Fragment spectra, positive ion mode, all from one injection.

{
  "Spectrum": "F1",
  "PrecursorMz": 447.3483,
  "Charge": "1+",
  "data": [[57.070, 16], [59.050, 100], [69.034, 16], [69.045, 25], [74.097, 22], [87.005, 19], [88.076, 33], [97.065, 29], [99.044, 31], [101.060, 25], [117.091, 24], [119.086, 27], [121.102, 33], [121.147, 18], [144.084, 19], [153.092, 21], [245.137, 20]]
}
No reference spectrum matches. No formula scored well. Small ions: 121.102 C9H13+, 119.086 C9H11+, 117.091 C6H13O2+, 99.044 C5H7O2+, 97.065 C6H9O+, 88.076 C4H10NO+, 74.097 C4H12N+, 69.045 C3H5N2+, 69.034 C4H5O+, 59.050 C3H7O+, 57.070 C4H9+. Observed at 3.5 min.

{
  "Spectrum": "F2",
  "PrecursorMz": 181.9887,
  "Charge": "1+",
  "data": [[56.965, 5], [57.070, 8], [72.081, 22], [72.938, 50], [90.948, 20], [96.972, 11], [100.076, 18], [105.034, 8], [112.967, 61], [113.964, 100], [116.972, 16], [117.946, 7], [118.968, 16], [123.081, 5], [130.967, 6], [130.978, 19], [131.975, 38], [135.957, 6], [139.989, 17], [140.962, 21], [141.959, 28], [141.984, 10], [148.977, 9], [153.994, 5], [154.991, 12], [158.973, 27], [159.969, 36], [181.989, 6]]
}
Likely inorganic or metal-containing ion. Observed at 3.1 min.

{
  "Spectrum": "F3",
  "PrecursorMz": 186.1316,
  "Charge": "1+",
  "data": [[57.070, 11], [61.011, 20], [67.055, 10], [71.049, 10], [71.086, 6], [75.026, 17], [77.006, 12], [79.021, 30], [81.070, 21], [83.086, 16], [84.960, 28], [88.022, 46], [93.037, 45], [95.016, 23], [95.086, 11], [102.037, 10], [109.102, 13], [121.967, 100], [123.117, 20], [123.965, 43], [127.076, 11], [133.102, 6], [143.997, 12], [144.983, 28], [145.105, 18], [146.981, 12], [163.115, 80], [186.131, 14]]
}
Ion formula probably C10H20NS+. Some main peaks are unassigned, so the spectrum may be mixed. Observed at 3.2 min.

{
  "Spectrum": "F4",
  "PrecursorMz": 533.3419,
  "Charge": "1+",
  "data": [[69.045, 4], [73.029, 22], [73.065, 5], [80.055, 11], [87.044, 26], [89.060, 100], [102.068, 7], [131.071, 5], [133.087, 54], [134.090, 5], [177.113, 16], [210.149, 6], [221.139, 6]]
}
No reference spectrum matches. No formula scored well. Small ions: 133.087 C6H13O3+, 131.071 C6H11O3+, 89.060 C4H9O2+, 87.044 C4H7O2+, 73.065 C4H9O+, 73.029 C3H5O2+. Often a marker: 133.087 (polyethylene glycol unit), 89.060 (polyethylene glycol unit); isomers are possible. Observed at 2.8 min.

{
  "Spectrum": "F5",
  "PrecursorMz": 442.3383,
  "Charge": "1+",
  "data": [[57.034, 7, "C3H5O+"], [59.050, 100, "C3H7O+"], [60.053, 4], [117.091, 39, "C6H13O2+"], [175.133, 14, "C9H19O3+"], [233.175, 5, "C12H25O4+"]]
}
[M+NH4]+ of C21H44O8, probably PPG (7), CC(O)COC(C)COC(C)COC(C)COC(C)COC(C)COC(C)CO. Observed at 3.5 min.
Possible structures for C21H44O8 [M+NH4]+ (probability): PPG (7), CC(O)COC(C)COC(C)COC(C)COC(C)COC(C)COC(C)CO 0.86; CC(O)COCC(C)OCC(C)OCC(C)OCC(C)OCC(C)OCC(C)O 0.03; other 0.11

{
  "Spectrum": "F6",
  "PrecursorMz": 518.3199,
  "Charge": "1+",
  "data": [[58.042, 3], [58.961, 9], [59.050, 4], [69.045, 11], [73.029, 20, "C3H5O2+"], [73.065, 4], [80.055, 11], [87.044, 42, "C4H7O2+"], [89.060, 100, "C4H9O2+"], [99.987, 3], [102.068, 10], [103.039, 38, "C4H7O3+"], [113.060, 7, "C6H9O2+"], [124.081, 7], [131.071, 8, "C6H11O3+"], [133.087, 62, "C6H13O3+"], [146.094, 3], [177.113, 24, "C8H17O4+"], [221.139, 11, "C10H21O5+"]]
}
Likely formula C22H44O12 ([M+NH4]+, ion C22H48NO12+). Observed at 3.0 min.
Possible structures for C22H44O12 [M+NH4]+ (probability): CCOC(=O)COCCOCCOCCOCCOCCOCCOCCOCCOCCO (in silico) 0.20; COC(=O)CCOCCOCCOCCOCCOCCOCCOCCOCCOCCO 0.03; other 0.77

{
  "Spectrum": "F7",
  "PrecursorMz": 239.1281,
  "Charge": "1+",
  "data": [[57.034, 6, "C3H5O+"], [57.070, 20, "C4H9+"], [58.066, 11], [59.050, 66, "C3H7O+"], [69.070, 12, "C5H9+"], [81.070, 16, "C6H9+"], [83.086, 15, "C6H11+"], [89.060, 21, "C4H9O2+"], [93.070, 9, "C7H9+"], [95.086, 20, "C7H11+"], [105.034, 100, "C7H5O+"], [107.086, 10, "C8H11+"], [109.101, 16, "C8H13+"], [114.983, 9], [121.102, 14, "C9H13+"], [123.081, 10, "C8H11O+"], [123.117, 10, "C9H15+"], [133.086, 10, "C6H13O3+"], [158.973, 14], [163.076, 97, "C10H11O2+ loss of C3H8O2"], [164.079, 18], [165.979, 10], [176.984, 36], [183.989, 17], [195.123, 10], [198.186, 15], [200.000, 10], [200.202, 16]]
}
Likely formula C13H18O4 ([M+H]+, ion C13H19O4+). Class: Benzene and substituted derivatives. Observed at 3.5 min.

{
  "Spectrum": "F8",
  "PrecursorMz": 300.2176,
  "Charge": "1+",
  "data": [[57.070, 8, "C4H9+"], [67.055, 8, "C5H7+"], [69.070, 8, "C5H9+"], [71.050, 6, "C4H7O+"], [81.070, 13, "C6H9+"], [83.086, 7, "C6H11+"], [95.086, 24, "C7H11+"], [97.065, 10, "C6H9O+"], [99.044, 9, "C5H7O2+"], [99.081, 7, "C6H11O+"], [102.055, 10, "C4H8NO2+"], [107.086, 7, "C8H11+"], [109.102, 23, "C8H13+"], [111.045, 7, "C6H7O2+"], [116.071, 29, "C5H10NO2+"], [123.081, 10, "C8H11O+"], [123.117, 6, "C9H15+"], [133.102, 12, "C10H13+"], [139.069, 9], [149.096, 7, "C10H13O+"], [151.112, 6, "C10H15O+"], [167.106, 7, "C10H15O2+"], [183.175, 27, "C12H23O+"], [211.127, 9], [237.909, 13], [260.222, 100], [261.110, 30], [279.084, 8]]
}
Likely formula C16H29NO4 ([M+H]+, ion C16H30NO4+). Observed at 3.5 min.
Possible structures for C16H29NO4 [M+H]+ (probability): CCCCCCCCCCCC(=O)N(CC(=O)O)C(C)=O (in silico) 0.08; 2-(2-oxotridecanoylamino)propanoic acid, CCCCCCCCCCCC(=O)C(=O)NC(C)C(=O)O 0.05; CCCCCCCCCCCC(=O)CC(=O)NCC(=O)O (in silico) 0.04; other 0.83

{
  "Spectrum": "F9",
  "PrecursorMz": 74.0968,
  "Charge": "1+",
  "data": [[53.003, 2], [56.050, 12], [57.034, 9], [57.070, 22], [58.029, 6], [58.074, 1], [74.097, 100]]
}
Composition C4H12N+; not identified further. Observed at 3.4 min.

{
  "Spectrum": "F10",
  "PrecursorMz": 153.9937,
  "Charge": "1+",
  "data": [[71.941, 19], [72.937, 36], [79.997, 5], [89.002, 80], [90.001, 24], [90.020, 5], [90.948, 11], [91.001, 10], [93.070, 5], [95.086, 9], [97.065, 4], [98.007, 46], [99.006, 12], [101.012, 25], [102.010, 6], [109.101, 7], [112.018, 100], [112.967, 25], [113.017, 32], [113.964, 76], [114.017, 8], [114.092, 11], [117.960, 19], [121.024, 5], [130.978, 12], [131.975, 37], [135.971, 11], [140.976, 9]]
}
Likely inorganic or metal-containing ion. Observed at 3.6 min.

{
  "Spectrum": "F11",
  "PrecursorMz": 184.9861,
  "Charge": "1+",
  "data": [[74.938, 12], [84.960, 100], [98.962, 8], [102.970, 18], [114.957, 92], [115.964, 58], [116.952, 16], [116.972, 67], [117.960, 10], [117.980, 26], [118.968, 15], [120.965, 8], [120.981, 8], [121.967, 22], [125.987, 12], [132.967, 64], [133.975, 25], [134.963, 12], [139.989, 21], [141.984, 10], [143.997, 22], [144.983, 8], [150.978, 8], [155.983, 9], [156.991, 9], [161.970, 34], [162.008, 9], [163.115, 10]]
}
Likely inorganic or metal-containing ion. Observed at 3.5 min.

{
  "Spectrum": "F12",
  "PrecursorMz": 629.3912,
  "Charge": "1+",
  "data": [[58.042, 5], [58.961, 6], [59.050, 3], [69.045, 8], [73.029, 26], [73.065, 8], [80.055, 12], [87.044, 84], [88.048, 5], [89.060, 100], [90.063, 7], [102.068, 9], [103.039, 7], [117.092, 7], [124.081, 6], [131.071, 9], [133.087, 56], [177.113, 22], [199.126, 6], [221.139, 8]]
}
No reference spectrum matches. Formula candidates: C33H57O11+ 0.54. If right, neutral C33H56O11, [M+H]+. If C33H57O11+: main product ions: 221.139 C10H21O5+, 177.113 C8H17O4+, 133.087 C6H13O3+, 131.071 C6H11O3+, 117.092 C6H13O2+, 103.039 C4H7O3+, 89.060 C4H9O2+, 87.044 C4H7O2+, 73.065 C4H9O+, 73.029 C3H5O2+. Observed at 3.0 min.

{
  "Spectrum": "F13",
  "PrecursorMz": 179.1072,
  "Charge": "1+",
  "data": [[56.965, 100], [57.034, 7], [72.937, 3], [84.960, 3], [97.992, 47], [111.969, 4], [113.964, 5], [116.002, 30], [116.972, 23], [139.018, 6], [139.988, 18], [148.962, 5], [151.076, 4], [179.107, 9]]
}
Ion formula probably C11H15O2+. Possibly formed in the source. Some main peaks are unassigned, so the spectrum may be mixed. Observed at 3.5 min.

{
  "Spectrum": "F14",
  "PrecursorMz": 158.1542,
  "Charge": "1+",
  "data": [[55.935, 2], [57.034, 4, "C3H5O+"], [57.071, 10, "C4H9+"], [70.029, 1], [72.045, 22, "C3H6NO+ loss of C6H14"], [72.081, 5, "C4H10N+ loss of C5H10O"], [90.977, 1], [95.086, 4, "C7H11+ loss of C2H9NO"], [97.008, 1], [100.076, 2, "C5H10NO+ loss of C4H10"], [102.092, 38, "C5H12NO+ loss of C4H8"], [103.095, 2], [106.992, 2], [113.964, 1], [114.056, 10], [117.960, 2], [121.967, 2], [125.003, 4], [126.128, 1], [128.951, 1], [135.983, 1], [158.154, 100, "precursor"]]
}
Likely formula C9H19NO ([M+H]+, ion C9H20NO+). Observed at 3.1 min.

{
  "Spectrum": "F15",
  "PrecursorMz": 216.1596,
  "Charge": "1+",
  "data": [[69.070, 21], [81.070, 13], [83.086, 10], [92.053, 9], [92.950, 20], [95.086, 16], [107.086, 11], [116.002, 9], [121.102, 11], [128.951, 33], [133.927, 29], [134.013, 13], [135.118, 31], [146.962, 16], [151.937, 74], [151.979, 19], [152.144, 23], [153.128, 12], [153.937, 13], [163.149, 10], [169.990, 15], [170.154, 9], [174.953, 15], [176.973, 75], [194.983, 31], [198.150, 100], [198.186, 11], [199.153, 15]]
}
Ion formula probably C11H22NO3+. The call may need more than this one scan. Some main peaks are unassigned, so the spectrum may be mixed. Observed at 3.0 min.

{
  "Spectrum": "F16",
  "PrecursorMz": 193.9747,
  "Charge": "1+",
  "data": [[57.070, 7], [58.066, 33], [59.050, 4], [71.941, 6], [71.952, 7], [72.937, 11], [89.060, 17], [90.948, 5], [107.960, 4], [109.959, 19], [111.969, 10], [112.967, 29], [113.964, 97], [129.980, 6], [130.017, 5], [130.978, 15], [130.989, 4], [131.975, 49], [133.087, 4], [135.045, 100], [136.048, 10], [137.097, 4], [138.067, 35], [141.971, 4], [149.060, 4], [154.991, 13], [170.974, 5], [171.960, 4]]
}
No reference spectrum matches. No formula scored well. Observed at 3.4 min.

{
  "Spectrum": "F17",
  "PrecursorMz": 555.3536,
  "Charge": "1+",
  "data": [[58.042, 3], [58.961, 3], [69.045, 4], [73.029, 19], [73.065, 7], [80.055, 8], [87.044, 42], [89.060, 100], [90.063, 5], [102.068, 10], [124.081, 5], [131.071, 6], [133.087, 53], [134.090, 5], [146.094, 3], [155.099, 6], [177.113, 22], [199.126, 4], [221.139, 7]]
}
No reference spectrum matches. No formula scored well. Small ions: 133.087 C6H13O3+, 131.071 C6H11O3+, 89.060 C4H9O2+, 87.044 C4H7O2+, 73.065 C4H9O+, 73.029 C3H5O2+. Often a marker: 133.087 (polyethylene glycol unit), 89.060 (polyethylene glycol unit); isomers are possible. Observed at 2.9 min.

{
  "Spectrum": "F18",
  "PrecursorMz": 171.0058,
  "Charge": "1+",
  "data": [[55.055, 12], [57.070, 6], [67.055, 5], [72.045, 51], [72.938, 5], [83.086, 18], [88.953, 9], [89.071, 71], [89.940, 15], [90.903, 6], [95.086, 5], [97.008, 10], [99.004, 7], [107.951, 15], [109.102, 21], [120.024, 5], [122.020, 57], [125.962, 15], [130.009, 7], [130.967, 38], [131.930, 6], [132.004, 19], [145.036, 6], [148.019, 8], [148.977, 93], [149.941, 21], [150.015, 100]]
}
Likely inorganic or metal-containing ion. Observed at 3.0 min.

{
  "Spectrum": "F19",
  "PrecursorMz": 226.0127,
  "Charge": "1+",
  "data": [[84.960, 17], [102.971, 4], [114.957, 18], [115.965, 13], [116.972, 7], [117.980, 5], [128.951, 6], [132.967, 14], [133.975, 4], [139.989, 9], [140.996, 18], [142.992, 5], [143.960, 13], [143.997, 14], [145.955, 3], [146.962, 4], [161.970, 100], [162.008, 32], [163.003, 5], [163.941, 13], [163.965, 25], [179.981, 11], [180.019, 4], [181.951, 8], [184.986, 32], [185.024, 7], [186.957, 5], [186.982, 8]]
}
Likely inorganic or metal-containing ion. Observed at 3.1 min.

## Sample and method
MS platform: Q-Exactive
Sample metadata: run type: blank
Data set: assorted dataset
